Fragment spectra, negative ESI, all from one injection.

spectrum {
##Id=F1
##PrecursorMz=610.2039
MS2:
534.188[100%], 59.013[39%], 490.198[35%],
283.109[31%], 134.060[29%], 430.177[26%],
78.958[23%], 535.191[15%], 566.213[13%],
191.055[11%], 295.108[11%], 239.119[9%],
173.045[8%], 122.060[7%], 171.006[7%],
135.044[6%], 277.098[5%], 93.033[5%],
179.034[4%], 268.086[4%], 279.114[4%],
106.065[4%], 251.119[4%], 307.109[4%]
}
Likely formula C30H33N3O11 ([M-H]-, ion C30H32N3O11-). Energy setting: 27.5.
Peak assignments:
171.006 C5H3N2O5-
173.045 C7H9O5-
239.119 C15H15N2O-
251.119 C16H15N2O-
277.098 C17H13N2O2-
279.114 C17H15N2O2-
283.109 C16H15N2O3-
295.108 C17H15N2O3-
307.109 C18H15N2O3-
430.177 C25H24N3O4- (C5H8O7 lost)
490.198 C27H28N3O6- (C3H4O5 lost)
534.188 C28H28N3O8- (C2H4O3 lost)
566.213 C29H32N3O9- (CO2 lost)

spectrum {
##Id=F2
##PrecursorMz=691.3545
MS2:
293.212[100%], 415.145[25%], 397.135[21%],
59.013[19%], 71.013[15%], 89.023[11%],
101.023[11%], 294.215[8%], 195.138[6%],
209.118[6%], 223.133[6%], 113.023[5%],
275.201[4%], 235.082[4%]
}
Best ion formula, uncertain: C33H55O15-. Energy setting: 27.5.
Peak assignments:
195.138 C12H19O2-
209.118 C12H17O3-
223.133 C13H19O3-
235.082 C9H15O7-
275.201 C18H27O2-
293.212 C18H29O3-
397.135 C15H25O12-
415.145 C15H27O13-

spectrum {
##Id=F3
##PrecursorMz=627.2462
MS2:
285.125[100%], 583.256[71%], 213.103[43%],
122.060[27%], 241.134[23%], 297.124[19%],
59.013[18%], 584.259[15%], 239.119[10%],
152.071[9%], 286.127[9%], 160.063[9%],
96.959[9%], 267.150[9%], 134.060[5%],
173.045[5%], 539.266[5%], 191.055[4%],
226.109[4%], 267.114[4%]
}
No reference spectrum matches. No confident formula. Losses from the precursor: CO2 to 583.256. Small ions: 160.063 C7H6N5-. Energy setting: 27.5.

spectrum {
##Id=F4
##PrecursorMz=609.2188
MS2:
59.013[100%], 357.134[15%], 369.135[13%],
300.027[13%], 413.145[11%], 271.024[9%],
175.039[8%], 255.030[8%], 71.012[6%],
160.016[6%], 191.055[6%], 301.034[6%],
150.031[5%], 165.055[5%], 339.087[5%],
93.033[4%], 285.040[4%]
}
Best ion formula, uncertain: C29H37O14-. Energy setting: 27.5.

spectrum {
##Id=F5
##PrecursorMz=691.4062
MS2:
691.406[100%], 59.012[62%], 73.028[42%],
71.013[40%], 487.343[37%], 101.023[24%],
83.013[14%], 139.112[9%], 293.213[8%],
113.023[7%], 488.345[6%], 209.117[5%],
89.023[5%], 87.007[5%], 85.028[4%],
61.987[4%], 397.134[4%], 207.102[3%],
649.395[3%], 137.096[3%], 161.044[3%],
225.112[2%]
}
Likely formula C38H60O11 ([M-H]-, ion C38H59O11-). Energy setting: 27.5.

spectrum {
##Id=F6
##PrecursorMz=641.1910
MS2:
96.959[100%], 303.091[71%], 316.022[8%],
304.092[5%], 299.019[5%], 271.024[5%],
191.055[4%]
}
Best ion formula, uncertain: C29H37O14S-. Energy setting: 27.5.

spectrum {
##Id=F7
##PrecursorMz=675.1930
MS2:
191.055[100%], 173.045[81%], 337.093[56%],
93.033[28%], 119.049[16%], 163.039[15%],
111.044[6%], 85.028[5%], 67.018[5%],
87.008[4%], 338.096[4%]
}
Best ion formula, uncertain: C32H35O16-. This spectrum alone may not be enough to confirm it. Energy setting: 27.5.

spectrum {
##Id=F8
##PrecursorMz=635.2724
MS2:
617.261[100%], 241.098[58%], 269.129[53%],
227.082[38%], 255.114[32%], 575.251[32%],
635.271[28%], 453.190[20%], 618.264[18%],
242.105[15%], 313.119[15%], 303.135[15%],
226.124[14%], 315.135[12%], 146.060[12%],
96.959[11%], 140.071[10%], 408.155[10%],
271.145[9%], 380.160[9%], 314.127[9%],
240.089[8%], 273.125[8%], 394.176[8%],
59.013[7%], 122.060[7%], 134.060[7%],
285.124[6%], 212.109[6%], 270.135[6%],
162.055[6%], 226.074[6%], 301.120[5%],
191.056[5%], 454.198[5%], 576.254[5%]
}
Best ion formula, uncertain: C33H39N4O9-. Energy setting: 27.5.
Peak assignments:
134.060 C8H8NO-
140.071 C5H8N4O-•
191.056 C7H11O6-
212.109 C14H14NO-
226.124 C15H16NO-
227.082 C13H11N2O2-
240.089 C11H14NO5-
241.098 C14H13N2O2-
255.114 C15H15N2O2-
269.129 C16H17N2O2-
271.145 C16H19N2O2-
273.125 C15H17N2O3-
285.124 C16H17N2O3-
301.120 C16H17N2O4-
303.135 C16H19N2O4-
313.119 C17H17N2O4-
315.135 C17H19N2O4-
453.190 C21H29N2O9- (C12H10N2 lost)
454.198 C24H28N3O6- (C9H11NO3 lost)
575.251 C31H35N4O7- (C2H4O2 lost)
617.261 C33H37N4O8- (H2O lost)
635.271 C33H39N4O9- precursor

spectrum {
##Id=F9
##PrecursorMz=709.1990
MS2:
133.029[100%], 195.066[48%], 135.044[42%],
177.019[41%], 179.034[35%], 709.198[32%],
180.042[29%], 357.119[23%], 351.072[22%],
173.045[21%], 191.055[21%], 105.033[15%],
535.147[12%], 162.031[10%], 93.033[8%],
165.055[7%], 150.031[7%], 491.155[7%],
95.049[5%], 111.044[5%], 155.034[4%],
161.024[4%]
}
Best ion formula, uncertain: C32H37O18-. Energy setting: 27.5.
Peak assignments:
161.024 C9H5O3-
162.031 C9H6O3-•
165.055 C9H9O3-
177.019 C9H5O4-
179.034 C9H7O4-
180.042 C9H8O4-•
191.055 C7H11O6-
195.066 C10H11O4-
351.072 C16H15O9-
357.119 C16H21O9-
535.147 C25H27O13- (C7H10O5 lost)
709.198 C32H37O18- precursor

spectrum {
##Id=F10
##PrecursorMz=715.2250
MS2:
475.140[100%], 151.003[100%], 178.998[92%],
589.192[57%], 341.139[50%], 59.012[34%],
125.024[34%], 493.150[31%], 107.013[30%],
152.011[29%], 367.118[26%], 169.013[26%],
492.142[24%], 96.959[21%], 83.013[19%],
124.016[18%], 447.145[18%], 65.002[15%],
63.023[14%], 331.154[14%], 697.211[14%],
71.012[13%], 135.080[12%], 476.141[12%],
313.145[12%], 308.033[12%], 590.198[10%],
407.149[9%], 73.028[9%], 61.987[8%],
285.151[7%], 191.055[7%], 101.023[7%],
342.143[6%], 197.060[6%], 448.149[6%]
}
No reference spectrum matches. Ranked ion formulas (unconfirmed): C36H35N4O12- (score 0.23, explains 89%). Energy setting: 27.5.

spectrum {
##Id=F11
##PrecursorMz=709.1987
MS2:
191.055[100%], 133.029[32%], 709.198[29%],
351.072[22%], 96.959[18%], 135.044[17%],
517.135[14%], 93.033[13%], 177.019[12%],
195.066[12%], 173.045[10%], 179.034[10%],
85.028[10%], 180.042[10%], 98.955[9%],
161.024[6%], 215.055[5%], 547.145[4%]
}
Likely formula C32H38O18 ([M-H]-, ion C32H37O18-). Energy setting: 27.5.
Peak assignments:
177.019 C9H5O4-
179.034 C9H7O4-
191.055 C7H11O6-
195.066 C10H11O4-
351.072 C16H15O9-
517.135 C25H25O12- (C7H12O6 lost)
547.145 C26H27O13- (C6H10O5 lost)
709.198 C32H37O18- precursor

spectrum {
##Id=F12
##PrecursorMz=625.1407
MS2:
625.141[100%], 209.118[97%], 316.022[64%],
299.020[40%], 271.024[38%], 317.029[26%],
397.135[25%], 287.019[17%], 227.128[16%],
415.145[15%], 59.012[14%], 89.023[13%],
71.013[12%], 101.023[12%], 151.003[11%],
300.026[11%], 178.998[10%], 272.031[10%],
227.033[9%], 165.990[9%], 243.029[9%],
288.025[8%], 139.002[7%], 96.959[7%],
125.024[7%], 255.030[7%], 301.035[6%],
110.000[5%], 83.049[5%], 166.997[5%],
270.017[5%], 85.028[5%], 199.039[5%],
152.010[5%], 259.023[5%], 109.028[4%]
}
[M-H]- of C27H30O17; probably myricetin-3-rutinoside, CC1OC(OCC2OC(Oc3c(-c4cc(O)c(O)c(O)c4)oc4cc(O)cc(O)c4c3=O)C(O)C(O)C2O)C(O)C(O)C1O or a near isomer. Energy setting: 27.5.
Peak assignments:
209.118 C12H17O3-
227.128 C12H19O4-
243.029 C13H7O5-
301.035 C15H9O7-
316.022 C15H8O8-•
625.141 C27H29O17- precursor

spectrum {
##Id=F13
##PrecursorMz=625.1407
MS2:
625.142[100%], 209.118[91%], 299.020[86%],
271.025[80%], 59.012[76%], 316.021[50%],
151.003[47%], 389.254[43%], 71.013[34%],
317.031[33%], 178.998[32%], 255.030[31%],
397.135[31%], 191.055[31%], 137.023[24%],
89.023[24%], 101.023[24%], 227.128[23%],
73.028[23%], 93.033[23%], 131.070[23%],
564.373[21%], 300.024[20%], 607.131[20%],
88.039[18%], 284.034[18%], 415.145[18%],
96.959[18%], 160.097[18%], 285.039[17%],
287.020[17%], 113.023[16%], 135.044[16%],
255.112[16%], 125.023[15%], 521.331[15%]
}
Likely formula C27H30O17 ([M-H]-, ion C27H29O17-). Energy setting: 27.5.

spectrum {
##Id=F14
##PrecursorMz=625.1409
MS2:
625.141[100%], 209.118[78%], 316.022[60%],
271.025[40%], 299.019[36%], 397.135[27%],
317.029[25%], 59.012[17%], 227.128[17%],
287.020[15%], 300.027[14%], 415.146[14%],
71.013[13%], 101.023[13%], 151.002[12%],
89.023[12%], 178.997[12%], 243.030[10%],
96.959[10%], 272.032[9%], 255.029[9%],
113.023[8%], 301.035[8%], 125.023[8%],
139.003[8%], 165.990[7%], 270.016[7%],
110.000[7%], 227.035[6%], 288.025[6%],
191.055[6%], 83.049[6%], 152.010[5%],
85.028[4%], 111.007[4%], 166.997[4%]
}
[M-H]- of C27H30O17; probably myricetin-3-rutinoside, CC1OC(OCC2OC(Oc3c(-c4cc(O)c(O)c(O)c4)oc4cc(O)cc(O)c4c3=O)C(O)C(O)C2O)C(O)C(O)C1O or a near isomer. Class: Flavonoids. Energy setting: 27.5.
Peak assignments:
209.118 C12H17O3-
227.035 C13H7O4-
227.128 C12H19O4-
243.030 C13H7O5-
272.032 C14H8O6-•
316.022 C15H8O8-•
625.141 C27H29O17- precursor

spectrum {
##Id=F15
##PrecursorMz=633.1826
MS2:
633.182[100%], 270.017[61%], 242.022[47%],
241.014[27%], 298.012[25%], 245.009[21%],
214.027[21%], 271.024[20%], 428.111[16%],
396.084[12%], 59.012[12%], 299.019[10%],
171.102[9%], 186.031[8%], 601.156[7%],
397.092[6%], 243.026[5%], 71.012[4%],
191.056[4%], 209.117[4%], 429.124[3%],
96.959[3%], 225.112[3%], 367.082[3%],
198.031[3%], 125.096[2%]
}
Likely formula C30H34O15 ([M-H]-, ion C30H33O15-). Energy setting: 27.5.
Peak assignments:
125.096 C8H13O-
186.031 C11H6O3-•
191.056 C7H11O6-
225.112 C12H17O4-
367.082 C20H15O7-
396.084 C21H16O8-•
397.092 C21H17O8-
428.111 C22H20O9-•
601.156 C29H29O14- (CH4O lost)
633.182 C30H33O15- precursor

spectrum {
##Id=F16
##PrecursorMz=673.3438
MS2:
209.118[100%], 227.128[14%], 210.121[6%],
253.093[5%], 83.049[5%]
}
Probably MGDG 24:4;O4, C33H54O14, as [M-H]-. Energy setting: 27.5.
Peak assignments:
209.118 C12H17O3-
227.128 C12H19O4-
253.093 C9H17O8-

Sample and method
Study organism: Vachellia farnesiana
Acquired on: Q Exactive
Project: Reference metabolome of Vachellia farnesiana, several tissues, redundant spectra removed
